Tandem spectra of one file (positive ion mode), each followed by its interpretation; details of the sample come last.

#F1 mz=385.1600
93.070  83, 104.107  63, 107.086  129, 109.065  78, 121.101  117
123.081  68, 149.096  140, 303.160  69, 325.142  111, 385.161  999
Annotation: Formula candidates: C17H25N2O8+, score 0.39. Low-mass fragments fit 149.096 C10H13O+, 123.081 C8H11O+, 121.101 C9H13+, 107.086 C8H11+, 104.107 C5H14NO+, 93.070 C7H9+. Often a marker: 104.107 (choline); isomers are possible. RT = 6.7 min

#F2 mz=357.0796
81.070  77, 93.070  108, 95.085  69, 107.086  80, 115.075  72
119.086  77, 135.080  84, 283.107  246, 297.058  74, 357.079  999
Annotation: Precursor loses C2H4O2 to 297.058. Low-mass fragments fit 119.086 C9H11+, 115.075 C6H11O2+, 107.086 C8H11+, 95.085 C7H11+, 93.070 C7H9+, 81.070 C6H9+. RT = 6.4 min

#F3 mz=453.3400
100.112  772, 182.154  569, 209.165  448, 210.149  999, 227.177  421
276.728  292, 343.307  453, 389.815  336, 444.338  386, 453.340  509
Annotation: Low-mass fragments fit 100.112 C6H14N+. RT = 5.8 min

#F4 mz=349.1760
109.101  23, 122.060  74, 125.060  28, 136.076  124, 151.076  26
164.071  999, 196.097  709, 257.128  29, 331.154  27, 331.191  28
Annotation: Ion formula probably C18H25N2O5+. RT = 6.3 min.
Peak assignments: 196.097 C10H14NO3+ (loss of C8H11NO2); 164.071 C9H10NO2+ (loss of C9H15NO3); 136.076 C8H10NO+; 122.060 C7H8NO+

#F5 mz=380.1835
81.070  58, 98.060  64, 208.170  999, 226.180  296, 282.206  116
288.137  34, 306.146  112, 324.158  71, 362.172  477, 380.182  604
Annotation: Formula candidates: C16H31NO7P+, score 0.52; C21H27NNaO4+, score 0.32. If right, neutral C16H30NO7P, [M+H]+. Assuming C16H31NO7P+: peaks explained: 362.172 C16H29NO6P+, 324.158 C13H27NO6P+, 306.146 C13H25NO5P+, 282.206 C16H28NO3+, 226.180 C13H24NO2+, 208.170 C13H22NO+, 98.060 C5H8NO+, 81.070 C6H9+. Precursor loses H2O to 362.172, H3PO4 to 282.206. RT = 6.6 min

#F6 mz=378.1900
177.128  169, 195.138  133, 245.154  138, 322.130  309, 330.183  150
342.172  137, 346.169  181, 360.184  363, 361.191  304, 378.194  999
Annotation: No annotation. RT = 6.1 min

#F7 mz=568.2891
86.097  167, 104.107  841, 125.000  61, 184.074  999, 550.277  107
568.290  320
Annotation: Formula candidates: C30H43NNaO8+, score 0.77. If right, neutral C30H43NO8, [M+Na]+. Assuming C30H43NNaO8+: fragment formulas: 550.277 C30H41NNaO7+, 184.074 C10H11NNaO+, 104.107 C5H14NO+, 86.097 C5H12N+. RT = 5.7 min

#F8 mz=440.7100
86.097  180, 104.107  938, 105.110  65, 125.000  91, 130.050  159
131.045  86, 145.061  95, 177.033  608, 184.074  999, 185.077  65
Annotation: Low-mass fragments fit 145.061 C5H9N2O3+, 130.050 C5H8NO3+, 104.107 C5H14NO+, 86.097 C5H12N+. Often a marker: 104.107 (choline); isomers are possible. RT = 7.0 min

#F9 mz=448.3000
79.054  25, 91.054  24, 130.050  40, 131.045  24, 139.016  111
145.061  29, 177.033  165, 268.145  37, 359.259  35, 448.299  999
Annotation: Low-mass fragments fit 145.061 C5H9N2O3+, 130.050 C5H8NO3+, 91.054 C7H7+, 79.054 C6H7+. RT = 7.1 min

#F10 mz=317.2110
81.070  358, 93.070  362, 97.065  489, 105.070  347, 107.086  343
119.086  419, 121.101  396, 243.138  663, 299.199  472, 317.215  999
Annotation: Low-mass fragments fit 121.101 C9H13+, 119.086 C9H11+, 107.086 C8H11+, 105.070 C8H9+, 97.065 C6H9O+, 93.070 C7H9+, 81.070 C6H9+. RT = 6.7 min

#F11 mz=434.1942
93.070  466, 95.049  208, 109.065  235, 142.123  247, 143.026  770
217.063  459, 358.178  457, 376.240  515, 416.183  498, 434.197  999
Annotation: Precursor loses H2O to 416.183. Low-mass fragments fit 142.123 C8H16NO+, 109.065 C7H9O+, 95.049 C6H7O+, 93.070 C7H9+. RT = 6.0 min

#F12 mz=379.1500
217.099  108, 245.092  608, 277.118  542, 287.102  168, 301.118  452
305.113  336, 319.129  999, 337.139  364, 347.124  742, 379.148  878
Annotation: Likely formula C18H22N2O7 ([M+H]+, ion C18H23N2O7+). RT = 5.6 min.
Peak assignments: 379.148 C18H23N2O7+ precursor; 347.124 C17H19N2O6+ (loss of CH4O); 337.139 C16H21N2O6+ (loss of C2H2O); 319.129 C16H19N2O5+ (loss of C2H4O2); 305.113 C15H17N2O5+ (loss of C3H6O2); 301.118 C16H17N2O4+ (loss of C2H6O3); 287.102 C15H15N2O4+ (loss of C3H8O3); 277.118 C14H17N2O4+ (loss of C4H6O3); 245.092 C13H13N2O3+ (loss of C5H10O4)

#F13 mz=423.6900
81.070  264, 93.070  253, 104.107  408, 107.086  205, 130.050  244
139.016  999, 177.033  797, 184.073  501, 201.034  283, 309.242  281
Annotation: Low-mass fragments fit 130.050 C5H8NO3+, 107.086 C8H11+, 104.107 C5H14NO+, 93.070 C7H9+, 81.070 C6H9+. Often a marker: 104.107 (choline); isomers are possible. RT = 7.0 min

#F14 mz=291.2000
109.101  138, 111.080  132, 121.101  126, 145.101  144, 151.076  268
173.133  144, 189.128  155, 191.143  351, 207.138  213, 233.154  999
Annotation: Not annotated. RT = 6.2 min

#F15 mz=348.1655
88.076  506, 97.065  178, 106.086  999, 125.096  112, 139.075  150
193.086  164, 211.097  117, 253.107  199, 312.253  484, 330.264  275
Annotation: Ion formula C15H26NO8+; adduct and structure open. This scan alone may not settle the call. RT = 5.8 min.
Peak assignments: 253.107 C13H17O5+ (loss of C2H9NO3); 211.097 C11H15O4+ (loss of C4H11NO4); 139.075 C8H11O2+; 125.096 C8H13O+; 97.065 C6H9O+

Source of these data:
Sample origin: Pseudo-nitzschia hasleana
Instrument: Q-Exactive
Extract: unfiltered
Material: culture dissolved organic matter
Study: Pseudonitzschia Metabolomes
Repository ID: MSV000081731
